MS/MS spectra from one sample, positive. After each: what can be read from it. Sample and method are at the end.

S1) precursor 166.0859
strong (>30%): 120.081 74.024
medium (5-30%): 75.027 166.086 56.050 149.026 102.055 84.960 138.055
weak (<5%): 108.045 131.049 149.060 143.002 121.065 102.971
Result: Best ion formula, uncertain: C9H12NO2+. This spectrum alone may not be enough to confirm it. Estimated probability 0.67. Eluted at 2.0 min.
Peak assignments: 56.050: C3H6N+; 74.024: C2H4NO2+ (loss of C7H8); 102.055: C4H8NO2+ (loss of C5H4); 108.045: C6H6NO+ (loss of C3H6O); 120.081: C8H10N+ (loss of CH2O2); 138.055: C7H8NO2+ (loss of C2H4); 166.086: C9H12NO2+ precursor
Structure candidates for C9H11NO2 [M+H]+, most likely first: Phenylalanine, NC(Cc1ccccc1)C(=O)O, p=53%; other, p=47%

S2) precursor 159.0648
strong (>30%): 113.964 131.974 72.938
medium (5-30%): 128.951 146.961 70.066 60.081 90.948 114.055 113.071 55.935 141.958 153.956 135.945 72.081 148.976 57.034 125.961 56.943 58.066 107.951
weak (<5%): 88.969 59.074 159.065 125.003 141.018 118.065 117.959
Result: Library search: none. No formula scored well. Fragments with one fitting formula: 114.055 C5H8NO2+, 113.071 C5H9N2O+. Eluted at 2.0 min.

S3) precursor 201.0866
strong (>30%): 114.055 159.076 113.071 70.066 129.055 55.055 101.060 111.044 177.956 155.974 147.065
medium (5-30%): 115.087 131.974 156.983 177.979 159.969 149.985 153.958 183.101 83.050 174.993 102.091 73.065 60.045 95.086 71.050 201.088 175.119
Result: Best ion formula, uncertain: C8H13N2O4+. Estimated probability 0.71. Eluted at 2.0 min.
Peak assignments: 55.055: C4H7+; 60.045: C2H6NO+; 70.066: C4H8N+; 71.050: C4H7O+; 73.065: C4H9O+; 83.050: C5H7O+; 95.086: C7H11+; 101.060: C5H9O2+; 102.091: C5H12NO+ (loss of C3HNO3); 111.044: C6H7O2+ (loss of C2H6N2O2); 113.071: C5H9N2O+ (loss of C3H4O3); 114.055: C5H8NO2+ (loss of C3H5NO2); 115.087: C5H11N2O+ (loss of C3H2O3); 129.055: C6H9O3+ (loss of C2H4N2O); 147.065: C6H11O4+ (loss of C2H2N2); 159.076: C6H11N2O3+ (loss of C2H2O); 201.088: C8H13N2O4+ precursor

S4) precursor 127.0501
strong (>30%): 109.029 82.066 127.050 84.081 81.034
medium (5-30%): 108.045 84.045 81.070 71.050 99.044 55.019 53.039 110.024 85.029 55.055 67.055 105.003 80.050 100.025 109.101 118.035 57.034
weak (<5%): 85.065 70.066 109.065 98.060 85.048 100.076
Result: C5H7N2O2+; most likely C5H6N2O2 as [M+H]+. No structure assigned. Eluted at 2.0 min.

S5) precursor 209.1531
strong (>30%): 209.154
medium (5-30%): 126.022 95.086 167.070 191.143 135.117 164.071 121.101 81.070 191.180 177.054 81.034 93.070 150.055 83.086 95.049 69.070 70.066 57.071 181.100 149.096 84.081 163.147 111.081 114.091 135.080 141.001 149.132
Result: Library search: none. No formula scored well. Mass differences fit H2O to 191.143, CH2O2 to 163.147, C2H4O2 to 149.132. Fragments with one fitting formula: 149.096 C10H13O+, 135.117 C10H15+, 135.080 C9H11O+, 121.101 C9H13+, 111.081 C7H11O+, 95.086 C7H11+, 95.049 C6H7O+, 83.086 C6H11+, 81.034 C5H5O+, 69.070 C5H9+. Eluted at 2.0 min.

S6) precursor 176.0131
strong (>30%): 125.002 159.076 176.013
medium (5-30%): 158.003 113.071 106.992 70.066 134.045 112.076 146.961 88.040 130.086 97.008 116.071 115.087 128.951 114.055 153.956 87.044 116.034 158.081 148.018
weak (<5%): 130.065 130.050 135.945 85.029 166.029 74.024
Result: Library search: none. No formula scored well. Mass differences fit H2O to 158.003. Fragments with one fitting formula: 116.034 C4H6NO3+, 88.040 C3H6NO2+, 87.044 C4H7O2+. Eluted at 2.0 min.

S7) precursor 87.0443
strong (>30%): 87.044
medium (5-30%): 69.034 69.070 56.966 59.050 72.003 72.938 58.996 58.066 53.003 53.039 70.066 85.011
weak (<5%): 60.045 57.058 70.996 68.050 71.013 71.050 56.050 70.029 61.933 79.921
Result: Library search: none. No formula scored well. Mass differences fit H2O to 69.034, CO to 59.050. Fragments with one fitting formula: 71.050 C4H7O+. Eluted at 2.0 min.

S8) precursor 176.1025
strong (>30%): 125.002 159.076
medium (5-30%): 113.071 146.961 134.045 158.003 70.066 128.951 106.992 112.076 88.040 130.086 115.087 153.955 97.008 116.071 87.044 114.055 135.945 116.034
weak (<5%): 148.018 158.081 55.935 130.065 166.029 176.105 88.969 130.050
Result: C6H14N3O3+; most likely C6H13N3O3 as [M+H]+. No structure assigned. Eluted at 2.0 min.

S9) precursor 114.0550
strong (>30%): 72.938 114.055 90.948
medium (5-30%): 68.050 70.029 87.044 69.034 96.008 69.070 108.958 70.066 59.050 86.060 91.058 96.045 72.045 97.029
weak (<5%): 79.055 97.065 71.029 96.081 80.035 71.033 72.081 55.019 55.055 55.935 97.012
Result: Best ion formula, uncertain: C5H8NO2+. Eluted at 2.0 min.

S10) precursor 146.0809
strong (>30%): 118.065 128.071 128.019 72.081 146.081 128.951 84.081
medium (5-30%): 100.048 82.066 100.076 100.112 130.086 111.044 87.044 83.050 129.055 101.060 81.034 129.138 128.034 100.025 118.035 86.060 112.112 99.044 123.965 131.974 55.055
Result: C6H12NO3+; most likely C6H11NO3 as [M+H]+. No structure assigned. Eluted at 2.0 min.

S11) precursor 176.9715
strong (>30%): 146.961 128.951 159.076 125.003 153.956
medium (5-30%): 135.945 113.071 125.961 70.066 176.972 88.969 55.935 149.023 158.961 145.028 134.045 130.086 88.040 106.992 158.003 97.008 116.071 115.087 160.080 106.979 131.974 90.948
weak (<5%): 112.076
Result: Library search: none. No formula scored well. Mass differences fit H2O to 158.961, CH2O to 146.961. Eluted at 2.0 min.

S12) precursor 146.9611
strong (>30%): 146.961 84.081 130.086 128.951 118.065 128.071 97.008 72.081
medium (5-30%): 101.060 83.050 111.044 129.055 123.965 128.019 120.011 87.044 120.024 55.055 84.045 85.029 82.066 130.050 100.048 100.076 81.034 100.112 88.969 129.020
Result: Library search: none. No formula scored well. Mass differences fit H2O to 128.951. Eluted at 2.1 min.

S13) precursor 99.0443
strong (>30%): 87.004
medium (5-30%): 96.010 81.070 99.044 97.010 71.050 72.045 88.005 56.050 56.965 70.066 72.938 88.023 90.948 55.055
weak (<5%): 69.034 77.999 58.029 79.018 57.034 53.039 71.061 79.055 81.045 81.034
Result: Best ion formula, uncertain: C5H7O2+. Much of the strong signal is not assigned to this ion. Eluted at 2.0 min.

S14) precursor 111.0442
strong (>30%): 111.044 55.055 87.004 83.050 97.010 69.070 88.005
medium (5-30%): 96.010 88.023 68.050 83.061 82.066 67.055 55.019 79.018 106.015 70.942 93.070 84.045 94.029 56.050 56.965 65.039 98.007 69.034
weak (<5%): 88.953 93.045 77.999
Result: C6H7O2+; most likely C6H6O2 as [M+H]+. No structure assigned. Eluted at 2.0 min.

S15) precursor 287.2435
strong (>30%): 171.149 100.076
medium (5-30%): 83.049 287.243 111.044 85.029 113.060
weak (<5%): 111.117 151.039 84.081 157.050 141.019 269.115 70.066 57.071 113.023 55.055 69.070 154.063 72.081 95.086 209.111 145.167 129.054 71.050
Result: Best ion formula, uncertain: C14H31N4O2+. Class: Carboxylic acids and derivatives. Estimated probability 0.84. Eluted at 2.0 min.
Peak assignments: 83.049: C5H7O+; 85.029: C4H5O2+; 100.076: C5H10NO+; 111.044: C6H7O2+; 111.117: C8H15+; 113.060: C6H9O2+; 171.149: C9H19N2O+; 287.243: C14H31N4O2+ precursor
Structure candidates for C14H30N4O2 [M+H]+, most likely first: N1,N12-Diacetylspermine, CC(=O)NCCCNCCCCNCCCNC(C)=O, p=41%; other, p=59%

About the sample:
Source: Mus musculus
Study design: Study of the effect of hyperoside (hyperin) on lipid metabolism in high-fat diet fed mice, using a multi-omics strategy including metabolomics, transcriptomics and gut flora analysis.
Sample metadata: treatment: high-fat diet
Data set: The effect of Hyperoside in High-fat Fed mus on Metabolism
Tags: hyperin, intestinal flora, transcriptomics, metabolomics
